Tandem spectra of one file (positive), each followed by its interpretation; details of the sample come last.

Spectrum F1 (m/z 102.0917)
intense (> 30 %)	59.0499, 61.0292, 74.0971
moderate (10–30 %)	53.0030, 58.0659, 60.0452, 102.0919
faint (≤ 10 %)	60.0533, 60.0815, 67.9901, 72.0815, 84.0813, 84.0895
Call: Tentative composition C5H12NO+. It comes off at 9.9 min.
Fragment ions: 58.0659 = C3H8N+ (C2H4O lost); 59.0499 = C3H7O+ (C2H5N lost); 60.0452 = C2H6NO+ (C3H6 lost); 72.0815 = C4H10N+ (CH2O lost); 74.0971 = C4H12N+ (CO lost); 84.0813 = C5H10N+ (H2O lost); 102.0919 = C5H12NO+ (precursor)

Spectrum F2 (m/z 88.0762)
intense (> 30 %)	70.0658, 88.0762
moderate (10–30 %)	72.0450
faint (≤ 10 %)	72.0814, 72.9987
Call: Ion C4H10NO+, likely [M+H]+ of C4H9NO; structure open. It comes off at 9.9 min.
Fragment ions: 70.0658 = C4H8N+ (H2O lost); 72.0450 = C3H6NO+ (CH4 lost); 88.0762 = C4H10NO+ (precursor)

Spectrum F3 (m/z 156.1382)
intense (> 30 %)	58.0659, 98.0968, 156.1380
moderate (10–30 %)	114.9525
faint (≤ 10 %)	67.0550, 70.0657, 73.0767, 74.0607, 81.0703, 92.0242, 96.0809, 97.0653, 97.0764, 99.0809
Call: Tentatively Triacetonamine, CC1(C)CC(=O)CC(C)(C)N1 (C9H17NO, [M+H]+). It comes off at 9.9 min.
Chance of each structure for C9H17NO [M+H]+: Triacetonamine, CC1(C)CC(=O)CC(C)(C)N1, p=66%; something else, p=34%
Fragment ions: 58.0659 = C3H8N+ (C6H10O lost); 74.0607 = C3H8NO+ (C6H10 lost); 96.0809 = C6H10N+ (C3H8O lost); 98.0968 = C6H12N+ (C3H6O lost); 156.1380 = C9H18NO+ (precursor)

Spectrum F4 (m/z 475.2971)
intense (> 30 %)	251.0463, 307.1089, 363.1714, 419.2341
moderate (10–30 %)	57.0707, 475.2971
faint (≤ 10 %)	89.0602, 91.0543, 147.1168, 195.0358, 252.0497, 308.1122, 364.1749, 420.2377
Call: Ion C28H44O4P+, likely [M+H]+ of C28H43O4P; structure open. It comes off at 9.9 min.

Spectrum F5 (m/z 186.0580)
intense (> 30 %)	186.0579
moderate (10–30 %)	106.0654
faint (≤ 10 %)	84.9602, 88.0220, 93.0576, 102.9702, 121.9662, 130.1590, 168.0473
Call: Tentative composition C8H12NO2S+. It comes off at 9.9 min.
Fragment ions: 88.0220 = C3H6NS+ (C5H6O2 lost); 93.0576 = C6H7N+•; 106.0654 = C7H8N+ (CH4O2S lost); 168.0473 = C8H10NOS+ (H2O lost); 186.0579 = C8H12NO2S+ (precursor)

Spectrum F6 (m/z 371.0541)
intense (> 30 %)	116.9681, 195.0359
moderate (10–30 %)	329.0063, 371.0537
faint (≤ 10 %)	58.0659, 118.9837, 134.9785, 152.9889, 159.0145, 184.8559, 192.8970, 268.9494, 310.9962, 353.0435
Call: Reads as metal adduct ion. It comes off at 9.9 min.

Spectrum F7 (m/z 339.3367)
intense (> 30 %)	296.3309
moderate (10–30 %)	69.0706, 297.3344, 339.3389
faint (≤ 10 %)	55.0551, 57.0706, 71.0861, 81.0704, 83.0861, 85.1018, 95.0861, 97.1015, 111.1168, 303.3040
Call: Composition C21H43N2O+; not identified further. It comes off at 10.0 min.

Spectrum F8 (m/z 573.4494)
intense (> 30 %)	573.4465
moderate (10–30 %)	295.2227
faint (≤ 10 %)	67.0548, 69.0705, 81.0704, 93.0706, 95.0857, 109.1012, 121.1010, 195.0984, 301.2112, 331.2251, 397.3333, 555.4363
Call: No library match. Formula: undetermined. By mass alone: 109.1012 C8H13+, 95.0857 C7H11+, 93.0706 C7H9+, 81.0704 C6H9+, 69.0705 C5H9+, 67.0548 C5H7+. It comes off at 10.0 min.

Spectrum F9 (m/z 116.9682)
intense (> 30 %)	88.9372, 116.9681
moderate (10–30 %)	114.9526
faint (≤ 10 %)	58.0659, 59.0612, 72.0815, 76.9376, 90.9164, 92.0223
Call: Reads as inorganic or metal-containing ion. It comes off at 10.0 min.

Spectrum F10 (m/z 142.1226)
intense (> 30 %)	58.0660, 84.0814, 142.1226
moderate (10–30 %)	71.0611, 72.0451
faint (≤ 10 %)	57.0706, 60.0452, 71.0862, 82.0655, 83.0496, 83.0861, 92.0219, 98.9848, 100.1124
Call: Ion C8H16NO+, likely [M+H]+ of C8H15NO; structure open. It comes off at 10.0 min.
Fragment ions: 58.0660 = C3H8N+ (C5H8O lost); 60.0452 = C2H6NO+ (C6H10 lost); 72.0451 = C3H6NO+ (C5H10 lost); 83.0861 = C6H11+ (C2H5NO lost); 84.0814 = C5H10N+ (C3H6O lost); 142.1226 = C8H16NO+ (precursor)

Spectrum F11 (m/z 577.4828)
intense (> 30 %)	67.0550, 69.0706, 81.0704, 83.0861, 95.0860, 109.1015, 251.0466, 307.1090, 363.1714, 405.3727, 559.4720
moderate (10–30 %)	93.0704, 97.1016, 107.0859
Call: Tentative composition C36H65O5+. This spectrum alone may not be enough to confirm it. It comes off at 10.0 min.
Fragment ions: 67.0550 = C5H7+; 69.0706 = C5H9+; 81.0704 = C6H9+; 83.0861 = C6H11+; 93.0704 = C7H9+; 95.0860 = C7H11+; 97.1016 = C7H13+; 107.0859 = C8H11+; 109.1015 = C8H13+; 405.3727 = C27H49O2+ (C9H16O3 lost); 559.4720 = C36H63O4+ (H2O lost)

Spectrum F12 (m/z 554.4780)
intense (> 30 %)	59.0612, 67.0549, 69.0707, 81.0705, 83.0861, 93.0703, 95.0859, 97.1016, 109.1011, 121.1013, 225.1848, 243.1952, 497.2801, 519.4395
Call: Ion C33H64NO5+, likely [M+NH4]+ of C33H60O5; structure open. It comes off at 10.0 min.
Fragment ions: 67.0549 = C5H7+; 69.0707 = C5H9+; 81.0705 = C6H9+; 83.0861 = C6H11+; 93.0703 = C7H9+; 95.0859 = C7H11+; 97.1016 = C7H13+; 109.1011 = C8H13+; 121.1013 = C9H13+; 225.1848 = C14H25O2+; 243.1952 = C14H27O3+

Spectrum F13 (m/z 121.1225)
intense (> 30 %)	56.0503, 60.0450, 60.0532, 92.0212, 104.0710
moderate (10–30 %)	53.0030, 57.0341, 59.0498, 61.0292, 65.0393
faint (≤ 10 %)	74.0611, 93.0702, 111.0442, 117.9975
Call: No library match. Formula: undetermined. It comes off at 10.0 min.

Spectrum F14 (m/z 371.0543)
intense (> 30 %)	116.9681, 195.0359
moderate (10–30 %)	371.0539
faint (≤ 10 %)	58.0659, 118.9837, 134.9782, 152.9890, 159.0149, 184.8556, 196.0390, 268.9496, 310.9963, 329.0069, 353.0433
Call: Reads as metal adduct ion. It comes off at 10.1 min.

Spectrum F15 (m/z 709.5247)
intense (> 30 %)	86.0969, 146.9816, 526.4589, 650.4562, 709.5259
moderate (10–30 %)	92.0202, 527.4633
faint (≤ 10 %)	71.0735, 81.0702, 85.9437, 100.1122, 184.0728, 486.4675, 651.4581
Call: Composition C38H75N2NaO6P+; not identified further. It comes off at 10.1 min.

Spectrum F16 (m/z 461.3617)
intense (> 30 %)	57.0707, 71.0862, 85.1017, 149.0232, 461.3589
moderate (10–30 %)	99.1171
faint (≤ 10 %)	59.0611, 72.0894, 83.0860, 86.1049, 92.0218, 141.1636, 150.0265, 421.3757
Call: Tentatively CC(C)CCCCCCCCOC(=O)c1ccccc1C(=O)OCCCCCCCC(C)C or a related isomer (C29H48O4, [M+H]+). It comes off at 10.1 min.
Chance of each structure for C29H48O4 [M+H]+: CC(C)CCCCCCCCOC(=O)c1ccccc1C(=O)OCCCCCCCC(C)C, p=16%; 1-O-decyl 2-O-undecyl benzene-1,2-dicarboxylate, CCCCCCCCCCCOC(=O)c1ccccc1C(=O)OCCCCCCCCCC, p=8%; CC(C)CCCCCCCCCCOC(=O)c1ccccc1C(=O)OCCCCCC(C)C, p=5%; 1-O-decyl 2-O-(9-methyldecyl) benzene-1,2-dicarboxylate, CCCCCCCCCCOC(=O)c1ccccc1C(=O)OCCCCCCCCC(C)C, p=4%; 2-O-(8-methylnonyl) 1-O-undecyl benzene-1,2-dicarboxylate, CCCCCCCCCCCOC(=O)c1ccccc1C(=O)OCCCCCCCC(C)C, p=3%; something else, p=64%
Fragment ions: 57.0707 = C4H9+; 71.0862 = C5H11+; 85.1017 = C6H13+; 99.1171 = C7H15+; 141.1636 = C10H21+; 149.0232 = C8H5O3+; 461.3589 = C29H49O4+ (precursor)

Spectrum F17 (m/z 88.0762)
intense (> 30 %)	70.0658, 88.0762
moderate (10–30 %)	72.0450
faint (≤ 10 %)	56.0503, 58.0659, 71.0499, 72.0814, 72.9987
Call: Ion C4H10NO+, likely [M+H]+ of C4H9NO; structure open. It comes off at 10.2 min.
Fragment ions: 70.0658 = C4H8N+ (H2O lost); 72.0450 = C3H6NO+ (CH4 lost); 88.0762 = C4H10NO+ (precursor)

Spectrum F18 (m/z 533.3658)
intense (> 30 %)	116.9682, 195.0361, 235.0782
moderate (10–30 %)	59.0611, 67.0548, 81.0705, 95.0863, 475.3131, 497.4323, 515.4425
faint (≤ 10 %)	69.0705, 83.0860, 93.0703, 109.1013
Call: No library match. Formula: undetermined. By mass alone: 109.1013 C8H13+, 95.0863 C7H11+, 93.0703 C7H9+, 81.0705 C6H9+, 67.0548 C5H7+. It comes off at 10.2 min.

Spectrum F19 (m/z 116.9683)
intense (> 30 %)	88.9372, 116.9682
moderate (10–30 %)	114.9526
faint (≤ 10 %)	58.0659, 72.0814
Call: Reads as inorganic or metal-containing ion. It comes off at 10.2 min.

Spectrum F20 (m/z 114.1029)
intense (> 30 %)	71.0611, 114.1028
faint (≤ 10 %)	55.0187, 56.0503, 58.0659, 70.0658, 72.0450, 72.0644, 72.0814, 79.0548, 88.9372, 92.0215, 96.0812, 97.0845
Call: Ion C5H12N3+, likely [M+H]+ of C5H11N3; structure open. It comes off at 10.2 min.
Fragment ions: 58.0659 = C3H8N+ (C2H4N2 lost); 71.0611 = C3H7N2+ (C2H5N lost); 72.0814 = C4H10N+ (CH2N2 lost); 114.1028 = C5H12N3+ (precursor)

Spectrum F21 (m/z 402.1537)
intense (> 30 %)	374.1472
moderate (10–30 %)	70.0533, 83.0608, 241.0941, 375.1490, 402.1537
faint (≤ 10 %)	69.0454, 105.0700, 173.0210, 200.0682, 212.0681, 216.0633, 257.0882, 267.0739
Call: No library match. Formula: undetermined. By mass alone: 105.0700 C8H9+, 83.0608 C4H7N2+, 69.0454 C3H5N2+. It comes off at 10.2 min.

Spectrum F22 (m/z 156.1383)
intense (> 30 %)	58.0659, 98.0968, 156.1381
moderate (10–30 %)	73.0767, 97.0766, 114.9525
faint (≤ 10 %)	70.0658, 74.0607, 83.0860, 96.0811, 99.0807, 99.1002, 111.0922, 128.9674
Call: Tentatively Triacetonamine, CC1(C)CC(=O)CC(C)(C)N1 (C9H17NO, [M+H]+). It comes off at 10.2 min.
Chance of each structure for C9H17NO [M+H]+: Triacetonamine, CC1(C)CC(=O)CC(C)(C)N1, p=66%; something else, p=34%
Fragment ions: 58.0659 = C3H8N+ (C6H10O lost); 70.0658 = C4H8N+ (C5H10O lost); 74.0607 = C3H8NO+ (C6H10 lost); 96.0811 = C6H10N+ (C3H8O lost); 98.0968 = C6H12N+ (C3H6O lost); 156.1381 = C9H18NO+ (precursor)

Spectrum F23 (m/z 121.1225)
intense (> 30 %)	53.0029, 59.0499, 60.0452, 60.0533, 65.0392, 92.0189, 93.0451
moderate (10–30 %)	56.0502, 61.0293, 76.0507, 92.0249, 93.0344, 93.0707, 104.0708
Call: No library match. Formula: undetermined. It comes off at 10.2 min.

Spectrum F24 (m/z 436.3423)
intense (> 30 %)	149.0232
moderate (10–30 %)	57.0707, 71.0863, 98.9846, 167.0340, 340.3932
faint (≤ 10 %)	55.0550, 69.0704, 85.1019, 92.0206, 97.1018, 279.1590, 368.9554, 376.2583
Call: Ion C26H46NO4+, likely [M+NH4]+ of C26H42O4; structure open. Class: Benzene and substituted derivatives. It comes off at 10.2 min.
Chance of each structure for C26H42O4 [M+NH4]+: Dinonyl phthalate, CCCCCCCCCOC(=O)c1ccccc1C(=O)OCCCCCCCCC, p=11%; Octyl decyl phthalate, CCCCCCCCCCOC(=O)c1ccccc1C(=O)OCCCCCCCC, p=5%; 1-O-heptyl 2-O-undecyl benzene-1,2-dicarboxylate, CCCCCCCCCCCOC(=O)c1ccccc1C(=O)OCCCCCCC, p=4%; bis(2-ethylheptyl) benzene-1,2-dicarboxylate, CCCCCC(CC)COC(=O)c1ccccc1C(=O)OCC(CC)CCCCC, p=3%; something else, p=77%
Fragment ions: 57.0707 = C4H9+; 71.0863 = C5H11+; 149.0232 = C8H5O3+; 167.0340 = C8H7O4+; 279.1590 = C16H23O4+ (C10H23N lost)

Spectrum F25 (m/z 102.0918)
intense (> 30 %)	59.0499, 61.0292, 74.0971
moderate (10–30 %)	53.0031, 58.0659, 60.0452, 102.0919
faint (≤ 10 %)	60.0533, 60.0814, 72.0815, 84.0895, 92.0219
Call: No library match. Formula: undetermined. Mass differences fit CO to 74.0971, C3H6 to 60.0452. By mass alone: 74.0971 C4H12N+, 72.0815 C4H10N+. It comes off at 10.2 min.

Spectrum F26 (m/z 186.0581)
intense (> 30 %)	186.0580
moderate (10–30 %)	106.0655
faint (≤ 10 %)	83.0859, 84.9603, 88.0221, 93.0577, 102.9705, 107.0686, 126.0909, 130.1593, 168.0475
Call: Tentative composition C8H12NO2S+. It comes off at 10.2 min.
Fragment ions: 88.0221 = C3H6NS+ (C5H6O2 lost); 93.0577 = C6H7N+•; 106.0655 = C7H8N+ (CH4O2S lost); 168.0475 = C8H10NOS+ (H2O lost); 186.0580 = C8H12NO2S+ (precursor)

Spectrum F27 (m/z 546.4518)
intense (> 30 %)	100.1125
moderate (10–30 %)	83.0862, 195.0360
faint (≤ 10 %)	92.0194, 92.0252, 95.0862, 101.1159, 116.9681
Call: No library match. Ranked ion formulas (unconfirmed): C34H60NO4+ (score 0.76, explains 56%). If C34H60NO4+: assigned ions: 100.1125 C6H14N+, 83.0862 C6H11+. It comes off at 10.2 min.

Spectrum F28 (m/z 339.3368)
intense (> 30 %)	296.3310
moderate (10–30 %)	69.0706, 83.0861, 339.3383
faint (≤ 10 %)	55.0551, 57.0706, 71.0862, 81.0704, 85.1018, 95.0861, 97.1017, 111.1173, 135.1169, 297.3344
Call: Composition C21H43N2O+; not identified further. It comes off at 10.3 min.

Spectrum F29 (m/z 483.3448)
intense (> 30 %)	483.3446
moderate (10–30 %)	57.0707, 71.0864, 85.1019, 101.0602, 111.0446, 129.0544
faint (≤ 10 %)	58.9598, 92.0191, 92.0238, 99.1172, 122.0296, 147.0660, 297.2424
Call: Ion C29H48NaO4+, likely [M+Na]+ of C29H48O4; structure open. Another ion of the same compound would help confirm this. It comes off at 10.3 min.
Fragment ions: 57.0707 = C4H9+; 71.0864 = C5H11+; 85.1019 = C6H13+; 99.1172 = C7H15+; 101.0602 = C5H9O2+; 111.0446 = C6H7O2+; 129.0544 = C6H9O3+; 147.0660 = C6H11O4+; 297.2424 = C18H33O3+ (C11H15NaO lost); 483.3446 = C29H48NaO4+ (precursor)

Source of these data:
Sample origin: Homo sapiens
Acquired on: Q-Exactive MS
Study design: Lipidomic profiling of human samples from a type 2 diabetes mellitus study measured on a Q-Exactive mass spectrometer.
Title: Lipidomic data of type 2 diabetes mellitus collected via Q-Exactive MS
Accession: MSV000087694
